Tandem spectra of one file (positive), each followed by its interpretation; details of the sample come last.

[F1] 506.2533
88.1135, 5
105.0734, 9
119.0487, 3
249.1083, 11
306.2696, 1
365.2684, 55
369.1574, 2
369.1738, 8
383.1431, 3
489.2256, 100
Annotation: Tentative composition C30H36NO6+. Eluted at 1.4 min.
Assigned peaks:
- 489.2256: C30H33O6+

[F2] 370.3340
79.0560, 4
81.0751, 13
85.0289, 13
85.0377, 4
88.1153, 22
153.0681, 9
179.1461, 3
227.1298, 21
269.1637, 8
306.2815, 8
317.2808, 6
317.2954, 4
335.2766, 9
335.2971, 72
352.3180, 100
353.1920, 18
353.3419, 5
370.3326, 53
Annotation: Neutral losses: H2O + NH3 to 335.2971. Fragments with one fitting formula: 85.0289 C4H5O2+. No formula scored well. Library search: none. Eluted at 1.5 min.

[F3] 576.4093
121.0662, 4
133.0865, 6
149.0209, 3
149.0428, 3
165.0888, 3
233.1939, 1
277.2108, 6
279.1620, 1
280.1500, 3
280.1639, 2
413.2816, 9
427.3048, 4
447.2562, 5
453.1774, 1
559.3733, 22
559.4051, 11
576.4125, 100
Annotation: Ion formula C30H58NO9+; adduct and structure open. Eluted at 1.1 min.

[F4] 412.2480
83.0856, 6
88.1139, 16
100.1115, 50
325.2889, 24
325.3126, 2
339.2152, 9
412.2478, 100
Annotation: Fragments with one fitting formula: 100.1115 C6H14N+, 83.0856 C6H11+. No formula scored well. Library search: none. Eluted at 1.0 min.

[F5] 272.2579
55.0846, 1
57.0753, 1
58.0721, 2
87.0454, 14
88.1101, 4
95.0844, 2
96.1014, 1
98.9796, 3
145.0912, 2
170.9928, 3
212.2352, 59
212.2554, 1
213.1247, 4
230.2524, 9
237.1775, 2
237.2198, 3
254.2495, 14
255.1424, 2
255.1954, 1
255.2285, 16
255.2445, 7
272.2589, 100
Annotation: Tentative composition C16H34NO2+. A better scan would help confirm this. Eluted at 1.3 min.

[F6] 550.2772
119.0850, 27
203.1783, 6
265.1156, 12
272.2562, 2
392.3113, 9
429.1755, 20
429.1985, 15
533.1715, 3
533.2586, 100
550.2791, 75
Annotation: Tentative composition C27H44NNaO7P+. What was isolated is the M+2 isotope of that ion. Eluted at 1.2 min.

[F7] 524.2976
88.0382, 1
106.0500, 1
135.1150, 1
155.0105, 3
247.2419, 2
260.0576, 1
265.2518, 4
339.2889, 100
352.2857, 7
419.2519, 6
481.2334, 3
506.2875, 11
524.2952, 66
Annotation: Tentatively the lipid LPS 18:1 (C24H46NO9P, [M+H]+). Eluted at 1.1 min.
Assigned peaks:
- 265.2518: C18H33O+
- 339.2889: C21H39O3+
- 352.2857: C21H38NO3+
- 506.2875: C24H45NO8P+
- 524.2952: C24H47NO9P+ precursor

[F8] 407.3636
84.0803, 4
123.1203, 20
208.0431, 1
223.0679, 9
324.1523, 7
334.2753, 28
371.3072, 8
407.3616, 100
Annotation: Tentative composition C25H47N2O2+. Eluted at 1.5 min.

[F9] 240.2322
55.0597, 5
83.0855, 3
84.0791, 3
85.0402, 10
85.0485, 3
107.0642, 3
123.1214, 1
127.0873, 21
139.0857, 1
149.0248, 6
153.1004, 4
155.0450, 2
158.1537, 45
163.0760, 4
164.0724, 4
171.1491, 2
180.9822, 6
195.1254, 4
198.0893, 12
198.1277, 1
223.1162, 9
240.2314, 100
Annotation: Ion formula C15H30NO+; adduct and structure open. A better scan would help confirm this. Eluted at 1.0 min.

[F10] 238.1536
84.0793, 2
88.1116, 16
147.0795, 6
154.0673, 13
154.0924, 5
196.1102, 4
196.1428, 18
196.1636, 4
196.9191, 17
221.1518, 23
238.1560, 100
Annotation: Neutral losses: C2H2O to 196.1428. Fragments with one fitting formula: 88.1116 C5H14N+. No formula scored well. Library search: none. Eluted at 1.3 min.

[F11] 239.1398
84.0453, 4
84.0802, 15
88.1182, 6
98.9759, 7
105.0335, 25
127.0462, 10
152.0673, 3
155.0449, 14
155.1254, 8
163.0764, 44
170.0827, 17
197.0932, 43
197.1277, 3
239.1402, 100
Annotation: Neutral losses: C3H6 to 197.0932. Fragments with one fitting formula: 84.0802 C5H10N+, 84.0453 C4H6NO+. Often a marker: 84.0802 (lysine or pipecolate immonium); isomers are possible. Candidate ion formulas, none certain: C12H19N2O3+ 0.26. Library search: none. Eluted at 1.3 min.

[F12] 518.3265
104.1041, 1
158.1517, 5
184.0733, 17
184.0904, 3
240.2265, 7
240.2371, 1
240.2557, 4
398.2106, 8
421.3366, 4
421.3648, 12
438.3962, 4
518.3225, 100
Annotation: Tentative composition C26H49NO7P+. A better scan would help confirm this. Eluted at 1.1 min.

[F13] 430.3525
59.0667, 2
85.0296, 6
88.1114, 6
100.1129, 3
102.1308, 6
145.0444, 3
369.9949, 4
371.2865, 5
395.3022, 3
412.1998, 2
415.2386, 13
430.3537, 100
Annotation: Fragments with one fitting formula: 100.1129 C6H14N+, 88.1114 C5H14N+, 85.0296 C4H5O2+. No formula scored well. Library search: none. Eluted at 1.3 min.

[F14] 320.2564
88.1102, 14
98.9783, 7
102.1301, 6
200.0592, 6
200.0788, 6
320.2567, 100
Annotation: Tentative composition C20H34NO2+. A better scan would help confirm this. Eluted at 1.4 min.

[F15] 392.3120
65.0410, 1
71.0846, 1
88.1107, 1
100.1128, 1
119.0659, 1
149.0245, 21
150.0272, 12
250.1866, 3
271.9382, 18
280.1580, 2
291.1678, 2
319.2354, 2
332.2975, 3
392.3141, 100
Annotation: Tentative composition C22H43NNaO3+. Another ion of the same compound would help confirm this. Eluted at 1.3 min.

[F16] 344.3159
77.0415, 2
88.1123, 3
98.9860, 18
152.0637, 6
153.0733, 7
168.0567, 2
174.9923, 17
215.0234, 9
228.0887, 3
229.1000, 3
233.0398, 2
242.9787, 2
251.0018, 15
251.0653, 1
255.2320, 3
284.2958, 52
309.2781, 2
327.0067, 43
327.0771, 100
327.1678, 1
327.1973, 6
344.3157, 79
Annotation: Ion C20H42NO3+, likely [M+H]+ of C20H41NO3; structure open. Some main peaks are unassigned, so the spectrum may be mixed. Eluted at 1.4 min.

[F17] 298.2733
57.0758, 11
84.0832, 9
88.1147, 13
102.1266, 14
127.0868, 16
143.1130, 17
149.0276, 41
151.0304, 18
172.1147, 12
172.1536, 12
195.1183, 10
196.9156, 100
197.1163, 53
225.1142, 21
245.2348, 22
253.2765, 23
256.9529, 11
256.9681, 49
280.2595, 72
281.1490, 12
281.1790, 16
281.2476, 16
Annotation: Neutral losses: NH3 to 281.2476. Fragments with one fitting formula: 102.1266 C6H16N+. No formula scored well. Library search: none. Eluted at 1.2 min.

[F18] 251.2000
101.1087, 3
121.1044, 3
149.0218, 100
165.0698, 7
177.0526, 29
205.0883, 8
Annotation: Ion formula C16H27O2+; adduct and structure open. A better scan would help confirm this. Some main peaks are unassigned, so the spectrum may be mixed. Eluted at 1.3 min.

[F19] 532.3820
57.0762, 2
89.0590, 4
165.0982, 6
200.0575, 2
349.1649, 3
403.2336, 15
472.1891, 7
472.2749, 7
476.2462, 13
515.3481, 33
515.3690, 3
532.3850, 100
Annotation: Ion formula C28H54NO8+; adduct and structure open. A better scan would help confirm this. Eluted at 1.1 min.

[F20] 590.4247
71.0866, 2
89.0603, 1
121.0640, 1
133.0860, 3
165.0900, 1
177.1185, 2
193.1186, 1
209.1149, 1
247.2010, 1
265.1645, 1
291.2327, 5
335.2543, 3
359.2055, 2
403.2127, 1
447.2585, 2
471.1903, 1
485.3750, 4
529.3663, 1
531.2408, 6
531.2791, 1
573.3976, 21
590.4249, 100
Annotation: [M+NH4]+ of C31H56O9; a weak lead is CCCCCCCCCc1ccc(OCCOCCOCCOCCOCCOCCOCCOCCO)cc1 or something close to it. Likely class: Phenol ethers. Eluted at 1.3 min.
Assigned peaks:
- 71.0866: C5H11+
- 121.0640: C8H9O+
- 165.0900: C10H13O2+
- 265.1645: C12H25O6+
- 291.2327: C19H31O2+
- 359.2055: C18H31O7+
- 447.2585: C22H39O9+
- 573.3976: C31H57O9+
- 590.4249: C31H60NO9+ precursor
Structure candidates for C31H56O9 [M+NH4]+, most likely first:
- CCCCCCCCCc1ccc(OCCOCCOCCOCCOCCOCCOCCOCCO)cc1: 43%
- CCCCCCC(C)(C)c1ccc(OCCOCCOCCOCCOCCOCCOCCOCCO)cc1: 11%
- CCCCC(CCCC)c1ccc(OCCOCCOCCOCCOCCOCCOCCOCCO)cc1: 4%
- CCC(C)CCC(CC)c1ccc(OCCOCCOCCOCCOCCOCCOCCOCCO)cc1: 4%
- none of these: 38%

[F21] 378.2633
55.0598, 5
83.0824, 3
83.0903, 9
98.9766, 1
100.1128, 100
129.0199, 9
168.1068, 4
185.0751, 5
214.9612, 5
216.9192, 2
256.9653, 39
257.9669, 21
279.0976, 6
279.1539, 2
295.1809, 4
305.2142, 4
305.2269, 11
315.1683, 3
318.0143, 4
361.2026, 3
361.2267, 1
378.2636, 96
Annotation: Ion C22H36NO4+, likely [M+H]+ of C22H35NO4; structure open. Likely class: Benzene and substituted derivatives. A better scan would help confirm this. Eluted at 1.1 min.
Assigned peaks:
- 100.1128: C6H14N+
- 378.2636: C22H36NO4+ precursor
Structure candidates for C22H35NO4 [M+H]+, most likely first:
- CCCCCCCCOC(=O)c1ccccc1C(=O)OCCN(CC)CC: 14%
- none of these: 86%

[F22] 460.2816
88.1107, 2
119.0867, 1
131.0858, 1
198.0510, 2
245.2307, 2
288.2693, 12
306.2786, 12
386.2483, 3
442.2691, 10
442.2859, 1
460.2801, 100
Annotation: Candidate ion formulas, none certain: C23H43NO6P+ 0.81. If right, neutral C23H42NO6P, [M+H]+. If C23H43NO6P+: fragments: 442.2691 C23H41NO5P+, 386.2483 C20H37NO4P+, 306.2786 C20H36NO+, 288.2693 C20H34N+, 198.0510 C5H13NO5P+, 131.0858 C10H11+, 119.0867 C9H11+. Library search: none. Eluted at 1.3 min.

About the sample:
Sample origin: Mus musculus
Genotype: db/db
Enos background: +/+
Health: diabetic
Material: sciatic nerve
Dataset: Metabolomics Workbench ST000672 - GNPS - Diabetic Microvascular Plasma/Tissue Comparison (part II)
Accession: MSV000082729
